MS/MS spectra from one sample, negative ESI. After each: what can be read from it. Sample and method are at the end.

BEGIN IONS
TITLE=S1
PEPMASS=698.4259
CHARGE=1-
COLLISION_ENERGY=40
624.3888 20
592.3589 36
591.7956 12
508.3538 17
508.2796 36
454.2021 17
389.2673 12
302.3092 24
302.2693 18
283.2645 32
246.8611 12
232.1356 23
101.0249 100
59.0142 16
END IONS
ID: No confident match or formula. RT = 15.2 min

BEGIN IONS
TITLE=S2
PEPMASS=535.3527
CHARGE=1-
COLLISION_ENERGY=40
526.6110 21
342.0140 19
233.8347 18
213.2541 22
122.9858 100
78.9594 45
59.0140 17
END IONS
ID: Formula candidates: C26H52N2O7P- (54% of fragment height). RT = 15.2 min

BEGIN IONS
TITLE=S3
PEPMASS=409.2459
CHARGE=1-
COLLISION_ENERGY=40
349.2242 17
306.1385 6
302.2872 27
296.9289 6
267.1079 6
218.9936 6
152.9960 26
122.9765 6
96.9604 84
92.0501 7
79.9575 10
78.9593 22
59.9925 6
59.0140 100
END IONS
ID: Unknown. The spectrum may be mixed. RT = 15.1 min

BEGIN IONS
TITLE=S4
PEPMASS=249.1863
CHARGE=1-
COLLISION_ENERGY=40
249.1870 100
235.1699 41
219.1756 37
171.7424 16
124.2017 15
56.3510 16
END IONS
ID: Composition C16H25O2-; not identified further. RT = 15.2 min

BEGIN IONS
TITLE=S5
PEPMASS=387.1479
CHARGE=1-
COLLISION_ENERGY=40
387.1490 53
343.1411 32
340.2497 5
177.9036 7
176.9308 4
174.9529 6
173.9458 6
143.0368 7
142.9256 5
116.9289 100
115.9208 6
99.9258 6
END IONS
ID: Probably not a sample metabolite as such: iron adduct ion, FeC17H31O6-. (p = 0.52). RT = 15.2 min

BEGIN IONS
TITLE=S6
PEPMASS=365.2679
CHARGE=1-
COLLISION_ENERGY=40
365.2691 29 C20H38NaO4- precursor
283.2651 100 C18H35O2- loss of C2H3NaO2
59.0141 20 C2H3O2-
END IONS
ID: Best ion formula, uncertain: C20H38NaO4-. Another ion of the same compound would help confirm this. (p = 0.64). RT = 15.3 min

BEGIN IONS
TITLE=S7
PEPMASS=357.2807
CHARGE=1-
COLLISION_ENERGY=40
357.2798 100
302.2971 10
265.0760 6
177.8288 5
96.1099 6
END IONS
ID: Best ion formula, uncertain: C24H37O2-. RT = 15.1 min

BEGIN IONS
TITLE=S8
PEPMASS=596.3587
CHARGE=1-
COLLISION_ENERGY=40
596.3577 8 C28H55NO10P- precursor
564.3302 8 C27H51NO9P- loss of CH4O
480.3090 13 C27H44O7-•
435.3999 5
331.6808 6
302.3023 9
302.2705 5 C17H36NO3-
283.2647 48 C18H35O2-
101.0247 100 C4H5O3-
97.0297 4 C5H5O2-
78.9592 18 O3P-
END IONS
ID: Ion C28H55NO10P-, likely [M-H]- of C28H56NO10P; structure open. Likely class: Glycerophospholipids. (p = 0.84). RT = 15.1 min.
Possible structures for C28H56NO10P [M-H]- (probability): CCCCCCCCCCCCCCCCCC(=O)OCC(COP(=O)(O)OCCN)OC(=O)CCC(O)OC (in silico) 0.14 | not listed 0.86

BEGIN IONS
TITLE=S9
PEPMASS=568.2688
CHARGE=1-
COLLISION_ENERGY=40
481.2372 27 C25H38O7P- loss of C3H5NO2
412.0005 9
377.1779 10
302.3110 25
302.2695 21
269.2508 16
173.0142 9
152.9963 100 C3H6O5P-
80.1102 10
78.9593 62 O3P-
END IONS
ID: Probably LPS 22:6, C28H44NO9P, as [M-H]-. (p = 0.83). RT = 15.2 min

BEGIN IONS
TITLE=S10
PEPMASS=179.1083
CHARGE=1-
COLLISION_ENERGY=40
179.1082 100 C11H15O2- precursor
80.9924 6
59.0140 8 C2H3O2- loss of C9H12
END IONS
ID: Best ion formula, uncertain: C11H15O2-. This scan alone may not settle the call. (p = 0.79). RT = 15.2 min

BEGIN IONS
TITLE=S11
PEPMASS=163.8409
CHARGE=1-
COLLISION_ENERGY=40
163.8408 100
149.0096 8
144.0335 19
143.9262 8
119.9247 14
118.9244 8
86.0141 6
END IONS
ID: Likely inorganic or metal-containing ion. (p = 0.80). RT = 15.3 min

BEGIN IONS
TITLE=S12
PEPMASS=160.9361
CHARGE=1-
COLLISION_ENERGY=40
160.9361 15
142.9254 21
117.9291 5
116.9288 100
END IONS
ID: Likely inorganic or metal-containing ion. (p = 0.80). RT = 15.3 min

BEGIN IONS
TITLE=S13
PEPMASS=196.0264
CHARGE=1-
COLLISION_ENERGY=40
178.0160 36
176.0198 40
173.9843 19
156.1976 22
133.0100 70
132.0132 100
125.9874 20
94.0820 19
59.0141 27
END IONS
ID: Neutral losses: H2O to 178.0160, HF to 176.0198. RT = 15.2 min

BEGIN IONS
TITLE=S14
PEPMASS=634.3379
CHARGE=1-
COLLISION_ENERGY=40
547.3101 29
533.5013 25
437.2669 53
329.8337 24
283.2652 83 C18H35O2-
152.9962 100 C3H6O5P-
130.1514 26
115.9215 37
78.9592 79 O3P-
61.9551 23
END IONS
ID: Best ion formula, uncertain: C30H53NO11P-. RT = 15.2 min

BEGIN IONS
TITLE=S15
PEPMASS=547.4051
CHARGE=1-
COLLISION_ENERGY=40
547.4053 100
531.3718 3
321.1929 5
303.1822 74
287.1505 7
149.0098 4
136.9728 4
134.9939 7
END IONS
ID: Formula candidates: C30H59O6S- (56% of fragment height). RT = 15.3 min

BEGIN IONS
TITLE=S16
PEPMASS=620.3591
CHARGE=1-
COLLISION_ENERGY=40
620.3589 27 C30H55NO10P- precursor
446.6713 24
424.2947 26
356.0138 27
302.2874 100 C21H36N-
283.2635 46
230.1785 25
164.0259 20
129.0562 82 C6H9O3-
127.8355 23
105.8700 20
78.9593 39 O3P-
END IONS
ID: Best ion formula, uncertain: C30H55NO10P-. Another ion of the same compound would help confirm this. (p = 0.53). RT = 15.2 min

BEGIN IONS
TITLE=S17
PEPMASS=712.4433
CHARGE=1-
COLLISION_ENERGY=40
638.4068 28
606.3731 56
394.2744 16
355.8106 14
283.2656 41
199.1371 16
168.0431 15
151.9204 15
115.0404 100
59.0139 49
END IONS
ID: No confident match or formula. RT = 15.2 min

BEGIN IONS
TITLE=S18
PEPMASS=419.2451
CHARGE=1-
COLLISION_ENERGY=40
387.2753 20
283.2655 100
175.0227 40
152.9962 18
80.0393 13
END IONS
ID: Best ion formula, uncertain: C24H35O6-. RT = 15.2 min

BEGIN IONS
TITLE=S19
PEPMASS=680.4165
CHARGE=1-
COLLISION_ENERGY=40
606.3806 31 C30H57NO9P- loss of C3H6O2
454.2770 25
330.1089 23
283.2655 52 C18H35O2-
168.7983 21
150.9936 18
147.8811 20
115.0405 100 C5H7O3-
59.0141 66 C2H3O2-
END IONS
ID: A weak lead: PC 23:1;O, C31H60NO9P, [M+CH3COO]-. Another ion of the same compound would help confirm this. (p = 0.62). RT = 15.2 min

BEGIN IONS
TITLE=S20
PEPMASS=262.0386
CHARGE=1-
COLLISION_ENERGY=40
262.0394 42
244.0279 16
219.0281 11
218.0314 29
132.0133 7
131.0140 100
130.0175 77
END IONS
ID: Likely metal adduct ion. (p = 0.60). RT = 15.3 min

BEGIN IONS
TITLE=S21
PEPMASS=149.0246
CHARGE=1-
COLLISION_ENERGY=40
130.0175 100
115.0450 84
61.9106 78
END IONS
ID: Best ion formula, uncertain: C8H5O3-. May be an in-source fragment. Much of the strong signal is not assigned to this ion. RT = 15.2 min

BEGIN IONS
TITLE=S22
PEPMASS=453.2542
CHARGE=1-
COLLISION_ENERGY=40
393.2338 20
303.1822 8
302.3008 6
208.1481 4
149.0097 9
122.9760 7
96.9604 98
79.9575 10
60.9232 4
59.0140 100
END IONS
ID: Formula candidates: C21H41O8S- (89% of fragment height). Neutral losses: C2H4O2 to 393.2338. RT = 15.2 min

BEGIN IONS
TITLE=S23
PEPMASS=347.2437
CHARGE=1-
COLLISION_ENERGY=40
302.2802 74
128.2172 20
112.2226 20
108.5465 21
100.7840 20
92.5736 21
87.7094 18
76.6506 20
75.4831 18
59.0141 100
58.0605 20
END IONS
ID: Best ion formula, uncertain: C18H35O6-. This scan alone may not settle the call. Much of the strong signal is not assigned to this ion. RT = 15.1 min

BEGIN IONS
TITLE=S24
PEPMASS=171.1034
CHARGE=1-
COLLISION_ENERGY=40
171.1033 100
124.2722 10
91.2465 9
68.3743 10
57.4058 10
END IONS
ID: Composition C9H15O3-; not identified further. This scan alone may not settle the call. The spectrum may be mixed. RT = 15.2 min

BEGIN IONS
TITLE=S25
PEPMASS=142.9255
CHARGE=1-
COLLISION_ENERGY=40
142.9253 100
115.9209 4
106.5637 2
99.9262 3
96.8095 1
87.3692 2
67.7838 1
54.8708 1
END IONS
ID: Best ion formula, uncertain: C3BrN2-. RT = 15.2 min

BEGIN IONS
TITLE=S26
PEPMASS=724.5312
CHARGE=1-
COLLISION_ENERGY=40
303.2331 100 C20H31O2-
302.2898 42
115.0634 31
84.0070 32
78.9592 44 O3P-
END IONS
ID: Best ion formula, uncertain: C41H75NO7P-. RT = 15.2 min

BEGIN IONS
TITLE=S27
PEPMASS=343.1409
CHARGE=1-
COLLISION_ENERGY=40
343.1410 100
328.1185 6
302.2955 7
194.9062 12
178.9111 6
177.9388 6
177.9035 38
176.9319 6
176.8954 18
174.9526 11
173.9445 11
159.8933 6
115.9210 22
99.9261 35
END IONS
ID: Likely metal adduct ion. (p = 0.76). RT = 15.1 min

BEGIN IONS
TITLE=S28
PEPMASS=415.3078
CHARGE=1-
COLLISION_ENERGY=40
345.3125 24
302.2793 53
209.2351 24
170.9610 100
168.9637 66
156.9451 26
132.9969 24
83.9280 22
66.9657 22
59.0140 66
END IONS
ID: Best ion formula, uncertain: C23H43O6-. This scan alone may not settle the call. Much of the strong signal is not assigned to this ion. RT = 15.1 min

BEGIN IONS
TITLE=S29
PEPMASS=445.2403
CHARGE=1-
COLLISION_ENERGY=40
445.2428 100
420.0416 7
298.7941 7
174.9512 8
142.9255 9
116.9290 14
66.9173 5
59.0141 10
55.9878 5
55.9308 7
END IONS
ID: Composition C20H42ClO6S-; not identified further. Another ion of the same compound would help confirm this. RT = 15.1 min

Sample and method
Organism: Mus musculus
Instrument: Thermo Q Exactive HF hybrid Orbitrap
Study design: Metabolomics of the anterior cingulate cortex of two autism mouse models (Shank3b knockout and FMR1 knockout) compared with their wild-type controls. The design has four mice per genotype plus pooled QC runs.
Run details: material: anterior cingulate cortex; genotype: Shank3b knockout; sample source: Anterior Cingulate Cortex; chromatography: Reversed phase; Thermo Hypersil GOLD aQ (100 x 2.1mm,1.9um); treatment: KO
Title: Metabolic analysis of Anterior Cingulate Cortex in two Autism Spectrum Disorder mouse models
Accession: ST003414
